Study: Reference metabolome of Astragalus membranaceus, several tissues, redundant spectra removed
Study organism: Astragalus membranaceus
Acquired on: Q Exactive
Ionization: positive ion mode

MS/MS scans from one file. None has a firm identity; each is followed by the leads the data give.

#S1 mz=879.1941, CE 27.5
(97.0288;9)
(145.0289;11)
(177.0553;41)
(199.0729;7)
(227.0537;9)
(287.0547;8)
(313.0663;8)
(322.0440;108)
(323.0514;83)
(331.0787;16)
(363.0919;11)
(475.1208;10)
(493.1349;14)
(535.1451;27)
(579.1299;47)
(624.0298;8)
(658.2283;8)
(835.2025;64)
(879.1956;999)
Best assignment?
Tentative composition C40H40NaO21+.

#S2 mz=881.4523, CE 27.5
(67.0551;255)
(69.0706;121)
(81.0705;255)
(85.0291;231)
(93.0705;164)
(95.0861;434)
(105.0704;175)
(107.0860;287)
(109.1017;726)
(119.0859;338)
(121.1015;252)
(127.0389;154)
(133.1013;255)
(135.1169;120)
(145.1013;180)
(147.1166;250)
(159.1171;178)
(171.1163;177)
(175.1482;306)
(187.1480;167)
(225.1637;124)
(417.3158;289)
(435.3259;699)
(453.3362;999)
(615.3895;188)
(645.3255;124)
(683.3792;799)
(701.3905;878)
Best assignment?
Tentative composition C45H69O17+.
Fragment ions: 701.3905 = C39H57O11+; 683.3792 = C39H55O10+; 615.3895 = C36H55O8+; 453.3362 = C30H45O3+; 435.3259 = C30H43O2+; 417.3158 = C30H41O+; 225.1637 = C17H21+; 187.1480 = C14H19+; 175.1482 = C13H19+; 171.1163 = C13H15+; 159.1171 = C12H15+; 147.1166 = C11H15+; 145.1013 = C11H13+; 135.1169 = C10H15+; 133.1013 = C10H13+; 127.0389 = C6H7O3+; 121.1015 = C9H13+; 119.0859 = C9H11+; 109.1017 = C8H13+; 107.0860 = C8H11+; 105.0704 = C8H9+; 95.0861 = C7H11+; 93.0705 = C7H9+; 85.0291 = C4H5O2+; 81.0705 = C6H9+; 69.0706 = C5H9+; 67.0551 = C5H7+

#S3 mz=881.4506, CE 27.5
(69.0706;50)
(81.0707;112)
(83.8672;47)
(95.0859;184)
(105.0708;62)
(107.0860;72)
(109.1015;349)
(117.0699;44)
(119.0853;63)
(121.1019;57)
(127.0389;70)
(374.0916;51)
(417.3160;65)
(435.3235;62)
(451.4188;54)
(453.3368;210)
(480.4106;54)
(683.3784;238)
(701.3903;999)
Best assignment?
Tentative composition C43H70NaO17+.
Fragment ions: 701.3903 = C37H58NaO11+; 683.3784 = C37H56NaO10+; 453.3368 = C30H45O3+; 435.3235 = C28H44NaO2+; 417.3160 = C30H41O+; 127.0389 = C6H7O3+; 121.1019 = C9H13+; 119.0853 = C9H11+; 117.0699 = C9H9+; 109.1015 = C8H13+; 107.0860 = C8H11+; 105.0708 = C8H9+; 95.0859 = C7H11+; 81.0707 = C6H9+; 69.0706 = C5H9+

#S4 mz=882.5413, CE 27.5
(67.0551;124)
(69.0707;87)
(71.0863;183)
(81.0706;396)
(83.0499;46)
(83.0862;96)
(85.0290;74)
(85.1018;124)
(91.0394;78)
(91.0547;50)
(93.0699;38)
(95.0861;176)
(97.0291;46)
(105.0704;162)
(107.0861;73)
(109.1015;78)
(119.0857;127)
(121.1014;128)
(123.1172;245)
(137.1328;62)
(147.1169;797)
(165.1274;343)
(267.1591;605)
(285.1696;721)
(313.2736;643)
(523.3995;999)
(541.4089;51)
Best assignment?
Ion C43H80NO17+, likely [M+NH4]+ of C43H76O17; structure open.
Fragment ions: 541.4089 = C31H57O7+; 523.3995 = C31H55O6+; 313.2736 = C19H37O3+; 285.1696 = C15H25O5+; 267.1591 = C15H23O4+; 165.1274 = C11H17O+; 147.1169 = C11H15+; 137.1328 = C10H17+; 123.1172 = C9H15+; 121.1014 = C9H13+; 119.0857 = C9H11+; 109.1015 = C8H13+; 107.0861 = C8H11+; 105.0704 = C8H9+; 97.0291 = C5H5O2+; 95.0861 = C7H11+; 91.0547 = C7H7+; 91.0394 = C3H7O3+; 85.1018 = C6H13+; 85.0290 = C4H5O2+; 83.0862 = C6H11+; 83.0499 = C5H7O+; 81.0706 = C6H9+; 71.0863 = C5H11+; 69.0707 = C5H9+; 67.0551 = C5H7+

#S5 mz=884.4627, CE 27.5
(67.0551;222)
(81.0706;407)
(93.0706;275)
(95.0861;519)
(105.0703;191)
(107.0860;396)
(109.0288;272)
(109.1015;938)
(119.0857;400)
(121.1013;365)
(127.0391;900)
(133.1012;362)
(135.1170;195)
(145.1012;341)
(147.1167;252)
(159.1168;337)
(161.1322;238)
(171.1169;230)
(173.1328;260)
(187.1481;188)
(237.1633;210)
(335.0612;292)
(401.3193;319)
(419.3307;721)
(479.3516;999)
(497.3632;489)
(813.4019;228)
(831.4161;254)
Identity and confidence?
Tentative composition C44H70NO17+.
Fragment ions: 831.4161 = C44H63O15+; 497.3632 = C32H49O4+; 479.3516 = C32H47O3+; 419.3307 = C30H43O+; 335.0612 = C12H15O11+; 237.1633 = C18H21+; 187.1481 = C14H19+; 173.1328 = C13H17+; 171.1169 = C13H15+; 161.1322 = C12H17+; 159.1168 = C12H15+; 147.1167 = C11H15+; 145.1012 = C11H13+; 135.1170 = C10H15+; 133.1012 = C10H13+; 127.0391 = C6H7O3+; 121.1013 = C9H13+; 119.0857 = C9H11+; 109.1015 = C8H13+; 109.0288 = C6H5O2+; 107.0860 = C8H11+; 105.0703 = C8H9+; 95.0861 = C7H11+; 93.0706 = C7H9+; 81.0706 = C6H9+; 67.0551 = C5H7+
Chance of each structure for C44H66O17 [M+NH4]+: CC(=O)OC1CC(C)(C(=O)O)CC2C3=CC(=O)C4C5(C)CCC(OC6OC(C(=O)O)C(O)C(O)C6OC6OC(CO)C(O)C(O)C6O)C(C)(C)C5CCC4(C)C3(C)CCC12C 10%; none of these 90%

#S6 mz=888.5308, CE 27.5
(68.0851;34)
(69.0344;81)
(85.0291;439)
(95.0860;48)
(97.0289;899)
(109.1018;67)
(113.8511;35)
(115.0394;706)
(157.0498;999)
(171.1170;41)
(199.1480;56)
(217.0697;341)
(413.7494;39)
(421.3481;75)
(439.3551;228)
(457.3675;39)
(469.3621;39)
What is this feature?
[M+NH4]+ of C45H74O16; a weak lead is Agroastragaloside I, CC(=O)OC1C(O)COC(OC2CCC34CC35CCC3(C)C(C(C)CCC(O)C(C)(C)O)C(O)CC3(C)C5CC(OC3OC(CO)C(O)C(O)C3O)C4C2(C)C)C1OC(C)=O or something close to it. Class: Steroids and steroid derivatives.
Fragment ions: 421.3481 = C30H45O+; 199.1480 = C15H19+; 171.1170 = C13H15+; 157.0498 = C7H9O4+; 115.0394 = C5H7O3+; 109.1018 = C8H13+; 97.0289 = C5H5O2+; 95.0860 = C7H11+; 85.0291 = C4H5O2+; 69.0344 = C4H5O+
Chance of each structure for C45H74O16 [M+NH4]+: Agroastragaloside I, CC(=O)OC1C(O)COC(OC2CCC34CC35CCC3(C)C(C(C)CCC(O)C(C)(C)O)C(O)CC3(C)C5CC(OC3OC(CO)C(O)C(O)C3O)C4C2(C)C)C1OC(C)=O 69%; none of these 31%

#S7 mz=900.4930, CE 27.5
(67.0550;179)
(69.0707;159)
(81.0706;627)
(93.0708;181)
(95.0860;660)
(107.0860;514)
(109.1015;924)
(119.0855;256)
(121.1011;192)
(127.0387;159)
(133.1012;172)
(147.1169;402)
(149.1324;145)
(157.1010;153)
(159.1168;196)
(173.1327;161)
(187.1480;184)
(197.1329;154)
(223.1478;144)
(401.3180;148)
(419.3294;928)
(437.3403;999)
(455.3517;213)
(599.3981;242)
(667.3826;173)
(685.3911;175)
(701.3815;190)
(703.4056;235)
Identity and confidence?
Ion C45H74NO17+, likely [M+NH4]+ of C45H70O17; structure open. Class: Steroids and steroid derivatives.
Fragment ions: 703.4056 = C39H59O11+; 455.3517 = C30H47O3+; 223.1478 = C17H19+; 197.1329 = C15H17+; 187.1480 = C14H19+; 173.1327 = C13H17+; 159.1168 = C12H15+; 157.1010 = C12H13+; 149.1324 = C11H17+; 147.1169 = C11H15+; 133.1012 = C10H13+; 127.0387 = C6H7O3+; 121.1011 = C9H13+; 119.0855 = C9H11+; 109.1015 = C8H13+; 107.0860 = C8H11+; 95.0860 = C7H11+; 93.0708 = C7H9+; 81.0706 = C6H9+; 69.0707 = C5H9+; 67.0550 = C5H7+

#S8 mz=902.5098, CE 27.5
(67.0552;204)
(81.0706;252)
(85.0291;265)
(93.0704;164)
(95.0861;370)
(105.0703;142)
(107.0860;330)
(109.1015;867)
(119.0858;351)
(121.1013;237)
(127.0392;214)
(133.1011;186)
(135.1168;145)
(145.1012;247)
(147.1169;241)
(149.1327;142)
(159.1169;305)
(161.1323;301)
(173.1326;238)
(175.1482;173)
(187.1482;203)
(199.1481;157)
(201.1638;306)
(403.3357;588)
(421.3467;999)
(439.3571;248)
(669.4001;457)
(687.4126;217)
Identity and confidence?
Ion C45H76NO17+, likely [M+NH4]+ of C45H72O17; structure open.
Fragment ions: 439.3571 = C30H47O2+; 421.3467 = C30H45O+; 403.3357 = C30H43+; 201.1638 = C15H21+; 199.1481 = C15H19+; 187.1482 = C14H19+; 175.1482 = C13H19+; 173.1326 = C13H17+; 161.1323 = C12H17+; 159.1169 = C12H15+; 149.1327 = C11H17+; 147.1169 = C11H15+; 145.1012 = C11H13+; 135.1168 = C10H15+; 133.1011 = C10H13+; 127.0392 = C6H7O3+; 121.1013 = C9H13+; 119.0858 = C9H11+; 109.1015 = C8H13+; 107.0860 = C8H11+; 105.0703 = C8H9+; 95.0861 = C7H11+; 93.0704 = C7H9+; 85.0291 = C4H5O2+; 81.0706 = C6H9+; 67.0552 = C5H7+

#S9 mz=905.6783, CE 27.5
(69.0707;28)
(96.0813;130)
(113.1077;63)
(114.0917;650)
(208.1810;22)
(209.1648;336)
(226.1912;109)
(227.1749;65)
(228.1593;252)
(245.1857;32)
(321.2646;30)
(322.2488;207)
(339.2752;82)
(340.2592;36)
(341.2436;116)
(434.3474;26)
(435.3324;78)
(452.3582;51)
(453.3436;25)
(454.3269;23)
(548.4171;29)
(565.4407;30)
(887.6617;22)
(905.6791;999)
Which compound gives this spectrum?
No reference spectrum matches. Formula: undetermined. Low-mass fragments fit 114.0917 C6H12NO+, 113.1077 C6H13N2+, 96.0813 C6H10N+.

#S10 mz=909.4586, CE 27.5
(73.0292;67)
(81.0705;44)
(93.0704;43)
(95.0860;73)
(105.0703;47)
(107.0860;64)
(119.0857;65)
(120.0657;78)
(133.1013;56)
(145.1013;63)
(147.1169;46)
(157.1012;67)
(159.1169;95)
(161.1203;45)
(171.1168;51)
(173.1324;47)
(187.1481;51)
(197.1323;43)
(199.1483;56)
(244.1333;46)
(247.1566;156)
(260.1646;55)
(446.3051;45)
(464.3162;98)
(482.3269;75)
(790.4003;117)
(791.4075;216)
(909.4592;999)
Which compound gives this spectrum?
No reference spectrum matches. Formula: undetermined. Low-mass fragments fit 173.1324 C13H17+, 171.1168 C13H15+, 159.1169 C12H15+, 157.1012 C12H13+, 147.1169 C11H15+, 145.1013 C11H13+, 133.1013 C10H13+, 120.0657 C4H10NO3+, 119.0857 C9H11+, 107.0860 C8H11+, 105.0703 C8H9+, 95.0860 C7H11+, 93.0704 C7H9+, 81.0705 C6H9+.

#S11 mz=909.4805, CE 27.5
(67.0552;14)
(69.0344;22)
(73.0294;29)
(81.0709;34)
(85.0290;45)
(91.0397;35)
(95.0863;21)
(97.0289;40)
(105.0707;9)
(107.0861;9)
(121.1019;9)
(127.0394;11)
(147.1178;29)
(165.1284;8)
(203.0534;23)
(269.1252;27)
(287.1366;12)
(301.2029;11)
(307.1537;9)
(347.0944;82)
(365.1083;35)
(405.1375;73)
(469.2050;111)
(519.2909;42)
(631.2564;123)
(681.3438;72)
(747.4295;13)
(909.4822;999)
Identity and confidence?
Tentative composition C45H74NaO17+.
Fragment ions: 909.4822 = C45H74NaO17+ precursor; 747.4295 = C39H64NaO12+; 631.2564 = C27H44NaO15+; 469.2050 = C21H34NaO10+; 405.1375 = C15H26NaO11+; 365.1083 = C14H21O11+; 347.0944 = C12H20NaO10+; 307.1537 = C17H23O5+; 203.0534 = C6H12NaO6+; 165.1284 = C11H17O+; 147.1178 = C11H15+; 127.0394 = C6H7O3+; 121.1019 = C9H13+; 107.0861 = C8H11+; 105.0707 = C8H9+; 97.0289 = C5H5O2+; 95.0863 = C7H11+; 91.0397 = C3H7O3+; 85.0290 = C4H5O2+; 81.0709 = C6H9+; 73.0294 = C3H5O2+; 69.0344 = C4H5O+; 67.0552 = C5H7+

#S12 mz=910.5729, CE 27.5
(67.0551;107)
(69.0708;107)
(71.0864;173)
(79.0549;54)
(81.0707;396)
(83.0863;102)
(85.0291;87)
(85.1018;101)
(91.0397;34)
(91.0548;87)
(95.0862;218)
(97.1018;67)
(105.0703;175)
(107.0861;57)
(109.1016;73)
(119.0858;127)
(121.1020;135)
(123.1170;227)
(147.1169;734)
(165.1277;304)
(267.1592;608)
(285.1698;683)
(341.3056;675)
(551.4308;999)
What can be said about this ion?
Ion C45H84NO17+, likely [M+NH4]+ of C45H80O17; structure open.
Fragment ions: 551.4308 = C33H59O6+; 341.3056 = C21H41O3+; 285.1698 = C15H25O5+; 267.1592 = C15H23O4+; 165.1277 = C11H17O+; 147.1169 = C11H15+; 123.1170 = C9H15+; 121.1020 = C9H13+; 119.0858 = C9H11+; 109.1016 = C8H13+; 107.0861 = C8H11+; 105.0703 = C8H9+; 97.1018 = C7H13+; 95.0862 = C7H11+; 91.0548 = C7H7+; 85.1018 = C6H13+; 85.0291 = C4H5O2+; 83.0863 = C6H11+; 81.0707 = C6H9+; 79.0549 = C6H7+; 71.0864 = C5H11+; 69.0708 = C5H9+; 67.0551 = C5H7+

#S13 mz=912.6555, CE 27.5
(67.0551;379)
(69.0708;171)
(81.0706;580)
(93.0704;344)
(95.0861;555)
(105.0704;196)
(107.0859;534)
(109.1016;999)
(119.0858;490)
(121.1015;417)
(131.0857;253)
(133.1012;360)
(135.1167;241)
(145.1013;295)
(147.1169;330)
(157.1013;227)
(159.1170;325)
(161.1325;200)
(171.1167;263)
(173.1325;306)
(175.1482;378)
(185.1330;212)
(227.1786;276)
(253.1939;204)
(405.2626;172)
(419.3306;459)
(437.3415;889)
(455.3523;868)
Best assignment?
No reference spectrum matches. Formula: undetermined. Low-mass fragments fit 173.1325 C13H17+, 171.1167 C13H15+, 161.1325 C12H17+, 159.1170 C12H15+, 157.1013 C12H13+, 147.1169 C11H15+, 145.1013 C11H13+, 135.1167 C10H15+, 133.1012 C10H13+, 131.0857 C10H11+, 121.1015 C9H13+, 119.0858 C9H11+, 109.1016 C8H13+, 107.0859 C8H11+, 105.0704 C8H9+, 95.0861 C7H11+, 93.0704 C7H9+.

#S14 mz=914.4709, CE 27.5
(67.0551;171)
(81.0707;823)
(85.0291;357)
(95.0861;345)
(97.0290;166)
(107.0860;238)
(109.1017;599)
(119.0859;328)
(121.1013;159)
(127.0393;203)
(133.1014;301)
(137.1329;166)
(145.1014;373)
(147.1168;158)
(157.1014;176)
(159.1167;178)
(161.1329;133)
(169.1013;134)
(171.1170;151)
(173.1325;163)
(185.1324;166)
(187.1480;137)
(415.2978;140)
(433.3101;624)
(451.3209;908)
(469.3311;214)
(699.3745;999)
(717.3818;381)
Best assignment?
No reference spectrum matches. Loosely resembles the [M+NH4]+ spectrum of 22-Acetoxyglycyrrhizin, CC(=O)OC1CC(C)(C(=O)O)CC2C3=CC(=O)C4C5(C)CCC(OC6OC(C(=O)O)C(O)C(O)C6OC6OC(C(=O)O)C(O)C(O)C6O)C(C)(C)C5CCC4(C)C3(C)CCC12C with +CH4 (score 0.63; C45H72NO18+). Formula: undetermined. Low-mass fragments fit 173.1325 C13H17+, 171.1170 C13H15+, 169.1013 C13H13+, 161.1329 C12H17+, 159.1167 C12H15+, 157.1014 C12H13+, 147.1168 C11H15+, 145.1014 C11H13+, 137.1329 C10H17+, 133.1014 C10H13+, 127.0393 C6H7O3+, 121.1013 C9H13+, 119.0859 C9H11+, 109.1017 C8H13+, 107.0860 C8H11+, 97.0290 C5H5O2+, 95.0861 C7H11+, 85.0291 C4H5O2+.

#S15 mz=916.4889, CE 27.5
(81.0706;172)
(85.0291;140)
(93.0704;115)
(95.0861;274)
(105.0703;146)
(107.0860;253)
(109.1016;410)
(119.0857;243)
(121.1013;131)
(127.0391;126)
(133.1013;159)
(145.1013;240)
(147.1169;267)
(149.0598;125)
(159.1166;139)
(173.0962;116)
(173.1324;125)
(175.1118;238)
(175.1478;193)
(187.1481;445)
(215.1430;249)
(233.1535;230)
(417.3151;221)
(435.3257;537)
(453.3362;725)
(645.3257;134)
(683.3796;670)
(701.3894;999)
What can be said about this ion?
Ion C45H74NO18+, likely [M+NH4]+ of C45H70O18; structure open.
Fragment ions: 453.3362 = C30H45O3+; 435.3257 = C30H43O2+; 417.3151 = C30H41O+; 233.1535 = C15H21O2+; 215.1430 = C15H19O+; 187.1481 = C14H19+; 175.1478 = C13H19+; 175.1118 = C12H15O+; 173.1324 = C13H17+; 173.0962 = C12H13O+; 159.1166 = C12H15+; 149.0598 = C9H9O2+; 147.1169 = C11H15+; 145.1013 = C11H13+; 133.1013 = C10H13+; 127.0391 = C6H7O3+; 121.1013 = C9H13+; 119.0857 = C9H11+; 109.1016 = C8H13+; 107.0860 = C8H11+; 105.0703 = C8H9+; 95.0861 = C7H11+; 93.0704 = C7H9+; 85.0291 = C4H5O2+; 81.0706 = C6H9+

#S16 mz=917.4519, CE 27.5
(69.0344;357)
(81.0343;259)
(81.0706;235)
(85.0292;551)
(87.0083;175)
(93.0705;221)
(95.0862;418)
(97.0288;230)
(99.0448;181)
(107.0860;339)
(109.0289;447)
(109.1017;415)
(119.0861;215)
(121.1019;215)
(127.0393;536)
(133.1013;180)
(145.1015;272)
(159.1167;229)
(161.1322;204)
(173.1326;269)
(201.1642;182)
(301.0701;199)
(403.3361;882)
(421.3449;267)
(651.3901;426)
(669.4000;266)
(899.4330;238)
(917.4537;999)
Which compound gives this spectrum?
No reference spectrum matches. Formula: undetermined. Low-mass fragments fit 173.1326 C13H17+, 161.1322 C12H17+, 159.1167 C12H15+, 145.1015 C11H13+, 133.1013 C10H13+, 127.0393 C6H7O3+, 121.1019 C9H13+, 119.0861 C9H11+, 109.1017 C8H13+, 109.0289 C6H5O2+, 107.0860 C8H11+, 97.0288 C5H5O2+, 95.0862 C7H11+, 93.0705 C7H9+, 87.0083 C3H3O3+, 81.0706 C6H9+.

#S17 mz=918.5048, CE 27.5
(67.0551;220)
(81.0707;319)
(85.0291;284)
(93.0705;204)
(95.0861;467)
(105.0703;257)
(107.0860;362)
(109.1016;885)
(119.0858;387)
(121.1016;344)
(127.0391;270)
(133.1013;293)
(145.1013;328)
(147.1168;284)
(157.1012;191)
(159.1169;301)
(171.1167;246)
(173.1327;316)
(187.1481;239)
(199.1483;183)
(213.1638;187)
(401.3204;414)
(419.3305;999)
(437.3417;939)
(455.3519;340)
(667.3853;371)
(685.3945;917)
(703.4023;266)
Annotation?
Tentative composition C45H76NO18+.
Fragment ions: 455.3519 = C30H47O3+; 437.3417 = C30H45O2+; 419.3305 = C30H43O+; 401.3204 = C30H41+; 213.1638 = C16H21+; 199.1483 = C15H19+; 187.1481 = C14H19+; 173.1327 = C13H17+; 171.1167 = C13H15+; 159.1169 = C12H15+; 157.1012 = C12H13+; 147.1168 = C11H15+; 145.1013 = C11H13+; 133.1013 = C10H13+; 127.0391 = C6H7O3+; 121.1016 = C9H13+; 119.0858 = C9H11+; 109.1016 = C8H13+; 107.0860 = C8H11+; 105.0703 = C8H9+; 95.0861 = C7H11+; 93.0705 = C7H9+; 85.0291 = C4H5O2+; 81.0707 = C6H9+; 67.0551 = C5H7+

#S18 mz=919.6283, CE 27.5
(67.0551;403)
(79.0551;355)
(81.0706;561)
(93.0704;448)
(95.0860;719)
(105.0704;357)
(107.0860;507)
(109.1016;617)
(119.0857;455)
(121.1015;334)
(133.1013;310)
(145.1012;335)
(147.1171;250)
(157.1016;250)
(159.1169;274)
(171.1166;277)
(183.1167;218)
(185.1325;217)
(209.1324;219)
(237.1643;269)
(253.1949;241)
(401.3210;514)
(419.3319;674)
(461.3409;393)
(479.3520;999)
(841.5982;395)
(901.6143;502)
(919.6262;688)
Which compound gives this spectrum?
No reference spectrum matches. Formula: undetermined. Low-mass fragments fit 171.1166 C13H15+, 159.1169 C12H15+, 157.1016 C12H13+, 147.1171 C11H15+, 145.1012 C11H13+, 133.1013 C10H13+, 121.1015 C9H13+, 119.0857 C9H11+, 109.1016 C8H13+, 107.0860 C8H11+, 105.0704 C8H9+, 95.0860 C7H11+, 93.0704 C7H9+.

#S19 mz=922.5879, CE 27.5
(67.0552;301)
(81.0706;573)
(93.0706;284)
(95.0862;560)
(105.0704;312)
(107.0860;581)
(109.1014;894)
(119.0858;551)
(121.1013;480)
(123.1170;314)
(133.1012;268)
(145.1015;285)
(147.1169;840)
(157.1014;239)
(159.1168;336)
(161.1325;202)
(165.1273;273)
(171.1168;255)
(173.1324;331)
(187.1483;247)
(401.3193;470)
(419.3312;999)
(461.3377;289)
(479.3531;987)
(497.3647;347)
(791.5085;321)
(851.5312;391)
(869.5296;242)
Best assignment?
Tentative composition C50H84NO14+.
Fragment ions: 851.5312 = C50H75O11+; 791.5085 = C48H71O9+; 497.3647 = C32H49O4+; 479.3531 = C32H47O3+; 419.3312 = C30H43O+; 187.1483 = C14H19+; 173.1324 = C13H17+; 171.1168 = C13H15+; 165.1273 = C11H17O+; 161.1325 = C12H17+; 159.1168 = C12H15+; 157.1014 = C12H13+; 147.1169 = C11H15+; 145.1015 = C11H13+; 133.1012 = C10H13+; 123.1170 = C9H15+; 121.1013 = C9H13+; 119.0858 = C9H11+; 109.1014 = C8H13+; 107.0860 = C8H11+; 105.0704 = C8H9+; 95.0862 = C7H11+; 93.0706 = C7H9+; 81.0706 = C6H9+; 67.0552 = C5H7+
